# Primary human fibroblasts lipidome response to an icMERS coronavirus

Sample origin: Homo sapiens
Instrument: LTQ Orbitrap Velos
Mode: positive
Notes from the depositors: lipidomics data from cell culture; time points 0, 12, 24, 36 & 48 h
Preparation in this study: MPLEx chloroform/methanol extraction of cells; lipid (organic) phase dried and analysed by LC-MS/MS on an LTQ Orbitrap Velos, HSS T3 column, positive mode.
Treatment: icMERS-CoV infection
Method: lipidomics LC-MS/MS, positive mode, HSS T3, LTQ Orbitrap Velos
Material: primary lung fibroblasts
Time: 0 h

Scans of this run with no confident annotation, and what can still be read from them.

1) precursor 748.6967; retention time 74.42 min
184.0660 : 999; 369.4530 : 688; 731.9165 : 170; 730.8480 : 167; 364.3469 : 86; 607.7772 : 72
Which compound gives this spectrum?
Tentative composition C51H90NO2+. Some main peaks are unassigned, so the spectrum may be mixed.

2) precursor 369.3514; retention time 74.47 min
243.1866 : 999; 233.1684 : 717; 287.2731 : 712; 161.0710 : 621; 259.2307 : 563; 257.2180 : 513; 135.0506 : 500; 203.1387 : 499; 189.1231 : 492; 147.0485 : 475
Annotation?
Composition C27H45+; not identified further. A better scan would help confirm this. Some main peaks are unassigned, so the spectrum may be mixed.

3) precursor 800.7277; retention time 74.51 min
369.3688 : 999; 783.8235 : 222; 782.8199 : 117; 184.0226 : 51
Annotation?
Tentative composition C55H94NO2+. A better scan would help confirm this. Some main peaks are unassigned, so the spectrum may be mixed.

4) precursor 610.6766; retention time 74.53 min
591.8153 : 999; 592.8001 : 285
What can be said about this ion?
Tentative composition C41H86NO+. What was isolated is the M+2 isotope of that ion.

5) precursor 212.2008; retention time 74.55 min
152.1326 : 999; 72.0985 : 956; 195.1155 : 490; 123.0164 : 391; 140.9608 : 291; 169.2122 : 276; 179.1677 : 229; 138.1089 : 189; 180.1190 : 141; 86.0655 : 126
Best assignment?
Tentative composition C13H26NO+. Some main peaks are unassigned, so the spectrum may be mixed.

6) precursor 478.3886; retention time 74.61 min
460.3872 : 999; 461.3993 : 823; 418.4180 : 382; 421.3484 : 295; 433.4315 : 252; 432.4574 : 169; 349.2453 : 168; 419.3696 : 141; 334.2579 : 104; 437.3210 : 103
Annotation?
Tentative composition C29H52NO4+. Some main peaks are unassigned, so the spectrum may be mixed.

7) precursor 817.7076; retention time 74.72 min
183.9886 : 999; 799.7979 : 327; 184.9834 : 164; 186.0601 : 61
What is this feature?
Tentative composition C47H96N2O6P+. What was isolated is the M+2 isotope of that ion.

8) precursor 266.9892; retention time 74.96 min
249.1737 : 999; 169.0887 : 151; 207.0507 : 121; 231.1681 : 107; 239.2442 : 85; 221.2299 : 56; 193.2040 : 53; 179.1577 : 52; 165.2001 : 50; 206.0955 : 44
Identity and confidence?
Likely inorganic or metal-containing ion. A better scan would help confirm this.

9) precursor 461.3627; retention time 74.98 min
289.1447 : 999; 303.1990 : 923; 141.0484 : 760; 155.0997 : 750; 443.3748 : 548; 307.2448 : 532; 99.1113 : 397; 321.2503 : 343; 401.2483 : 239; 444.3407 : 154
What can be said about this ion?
Tentative composition C29H49O4+. A better scan would help confirm this. Some main peaks are unassigned, so the spectrum may be mixed.

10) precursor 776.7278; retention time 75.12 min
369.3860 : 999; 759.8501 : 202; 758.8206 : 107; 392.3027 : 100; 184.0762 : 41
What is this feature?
Tentative composition C53H94NO2+. A better scan would help confirm this. Some main peaks are unassigned, so the spectrum may be mixed.

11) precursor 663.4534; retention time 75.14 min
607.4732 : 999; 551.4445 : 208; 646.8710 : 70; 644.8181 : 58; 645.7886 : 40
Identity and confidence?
Composition C42H64O4P+; not identified further. A better scan would help confirm this.

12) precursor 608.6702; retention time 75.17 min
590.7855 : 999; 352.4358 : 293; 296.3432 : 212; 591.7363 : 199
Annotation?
Tentative composition C41H86NO+.

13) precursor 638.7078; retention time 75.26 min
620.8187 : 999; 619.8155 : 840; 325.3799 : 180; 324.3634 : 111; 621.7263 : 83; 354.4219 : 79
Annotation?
Likely inorganic or metal-containing ion.

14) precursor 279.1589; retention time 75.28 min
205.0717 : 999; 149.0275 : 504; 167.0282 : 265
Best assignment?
Tentative composition C16H23O4+. Some main peaks are unassigned, so the spectrum may be mixed.

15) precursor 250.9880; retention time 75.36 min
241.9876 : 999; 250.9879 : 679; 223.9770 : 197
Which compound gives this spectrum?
Likely inorganic or metal-containing ion.

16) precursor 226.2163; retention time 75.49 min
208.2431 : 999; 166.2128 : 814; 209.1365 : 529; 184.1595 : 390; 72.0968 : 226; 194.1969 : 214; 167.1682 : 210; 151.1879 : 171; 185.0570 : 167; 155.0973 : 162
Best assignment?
Tentative composition C14H28NO+. A better scan would help confirm this. Some main peaks are unassigned, so the spectrum may be mixed.

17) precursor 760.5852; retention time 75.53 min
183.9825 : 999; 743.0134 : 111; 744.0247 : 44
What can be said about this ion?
Tentative composition C42H83NO8P+. A better scan would help confirm this. Some main peaks are unassigned, so the spectrum may be mixed.

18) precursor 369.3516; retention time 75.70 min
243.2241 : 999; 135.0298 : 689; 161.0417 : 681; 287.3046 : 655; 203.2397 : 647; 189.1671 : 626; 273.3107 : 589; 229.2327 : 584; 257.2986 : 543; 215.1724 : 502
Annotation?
Composition C27H45+; not identified further. A better scan would help confirm this. Some main peaks are unassigned, so the spectrum may be mixed.

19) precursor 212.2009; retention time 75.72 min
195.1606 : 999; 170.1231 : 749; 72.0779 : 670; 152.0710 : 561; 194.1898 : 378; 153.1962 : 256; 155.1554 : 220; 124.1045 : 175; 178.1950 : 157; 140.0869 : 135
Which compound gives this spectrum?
Tentative composition C13H26NO+. Some main peaks are unassigned, so the spectrum may be mixed.

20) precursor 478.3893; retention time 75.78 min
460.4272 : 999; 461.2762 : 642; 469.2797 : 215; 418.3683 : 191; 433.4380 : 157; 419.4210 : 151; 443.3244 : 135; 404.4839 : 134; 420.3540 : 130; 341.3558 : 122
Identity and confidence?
Tentative composition C29H52NO4+. Some main peaks are unassigned, so the spectrum may be mixed.

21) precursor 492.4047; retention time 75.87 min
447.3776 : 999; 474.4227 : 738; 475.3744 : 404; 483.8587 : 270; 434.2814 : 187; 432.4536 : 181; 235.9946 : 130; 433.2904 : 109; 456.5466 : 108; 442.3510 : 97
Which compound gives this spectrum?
Tentative composition C30H54NO4+. Some main peaks are unassigned, so the spectrum may be mixed.

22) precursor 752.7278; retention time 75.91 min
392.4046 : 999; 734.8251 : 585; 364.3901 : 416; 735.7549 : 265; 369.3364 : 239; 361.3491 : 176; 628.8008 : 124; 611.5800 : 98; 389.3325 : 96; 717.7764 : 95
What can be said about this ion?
Tentative composition C51H94NO2+.

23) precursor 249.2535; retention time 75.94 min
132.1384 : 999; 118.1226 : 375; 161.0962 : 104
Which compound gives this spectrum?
Small ions: 132.1384 C7H18NO+, 118.1226 C6H16NO+.

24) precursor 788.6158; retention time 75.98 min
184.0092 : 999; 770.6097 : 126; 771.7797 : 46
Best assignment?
Tentative composition C44H87NO8P+.

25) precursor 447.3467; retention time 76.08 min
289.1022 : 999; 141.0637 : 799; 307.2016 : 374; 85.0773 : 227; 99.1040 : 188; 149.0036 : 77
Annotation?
Tentative composition C28H47O4+. A better scan would help confirm this. Some main peaks are unassigned, so the spectrum may be mixed.

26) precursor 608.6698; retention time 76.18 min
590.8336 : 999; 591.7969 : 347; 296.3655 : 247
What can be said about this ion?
Likely inorganic or metal-containing ion. A better scan would help confirm this.

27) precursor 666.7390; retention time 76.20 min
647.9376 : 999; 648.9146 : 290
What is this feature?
Likely inorganic or metal-containing ion.

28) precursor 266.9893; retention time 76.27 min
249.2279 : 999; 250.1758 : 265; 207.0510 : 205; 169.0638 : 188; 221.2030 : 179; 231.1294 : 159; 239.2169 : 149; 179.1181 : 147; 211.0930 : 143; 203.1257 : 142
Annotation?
Likely inorganic or metal-containing ion. A better scan would help confirm this.

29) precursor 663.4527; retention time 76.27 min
551.3286 : 999 [C34H48O4P+ loss of C8H16]; 495.2654 : 760 [C30H40O4P+ loss of C12H24]; 607.3907 : 529 [C38H56O4P+ loss of C4H8]; 663.4547 : 97 [precursor]; 439.2027 : 50 [C26H32O4P+]
What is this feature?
[M+H]+ of C42H63O4P, probably Tris(2,4-di-tert-butylphenyl)phosphate, CC(C)(C)c1ccc(OP(=O)(Oc2ccc(C(C)(C)C)cc2C(C)(C)C)Oc2ccc(C(C)(C)C)cc2C(C)(C)C)c(C(C)(C)C)c1. Class: Organic phosphoric acids and derivatives.
Chance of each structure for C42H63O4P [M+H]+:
Tris(2,4-di-tert-butylphenyl)phosphate, CC(C)(C)c1ccc(OP(=O)(Oc2ccc(C(C)(C)C)cc2C(C)(C)C)Oc2ccc(C(C)(C)C)cc2C(C)(C)C)c(C(C)(C)C)c1 80%
tris(3,5-ditert-butylphenyl) phosphate, CC(C)(C)c1cc(OP(=O)(Oc2cc(C(C)(C)C)cc(C(C)(C)C)c2)Oc2cc(C(C)(C)C)cc(C(C)(C)C)c2)cc(C(C)(C)C)c1 4%
not listed 16%

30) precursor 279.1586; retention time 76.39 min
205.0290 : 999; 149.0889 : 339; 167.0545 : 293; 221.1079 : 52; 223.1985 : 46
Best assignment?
Composition C16H23O4+; not identified further. A better scan would help confirm this. Some main peaks are unassigned, so the spectrum may be mixed.

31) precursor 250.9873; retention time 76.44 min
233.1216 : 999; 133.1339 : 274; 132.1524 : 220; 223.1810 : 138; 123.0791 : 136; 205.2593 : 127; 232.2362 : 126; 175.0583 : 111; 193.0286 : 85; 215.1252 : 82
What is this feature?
Likely inorganic or metal-containing ion. A better scan would help confirm this.

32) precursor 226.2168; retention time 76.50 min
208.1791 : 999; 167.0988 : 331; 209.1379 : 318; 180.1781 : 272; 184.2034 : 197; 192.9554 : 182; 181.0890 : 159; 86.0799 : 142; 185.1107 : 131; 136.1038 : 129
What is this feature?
Tentative composition C14H28NO+. Another ion of the same compound would help confirm this. Some main peaks are unassigned, so the spectrum may be mixed.

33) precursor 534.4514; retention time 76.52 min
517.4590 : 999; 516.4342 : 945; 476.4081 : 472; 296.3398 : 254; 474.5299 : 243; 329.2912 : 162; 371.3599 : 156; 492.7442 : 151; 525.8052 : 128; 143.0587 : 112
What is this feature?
Tentative composition C33H60NO4+.

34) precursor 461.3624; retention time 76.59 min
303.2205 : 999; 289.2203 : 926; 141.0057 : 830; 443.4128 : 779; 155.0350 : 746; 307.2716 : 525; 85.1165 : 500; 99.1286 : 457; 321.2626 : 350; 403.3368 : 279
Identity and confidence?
Tentative composition C29H49O4+. A better scan would help confirm this. Some main peaks are unassigned, so the spectrum may be mixed.
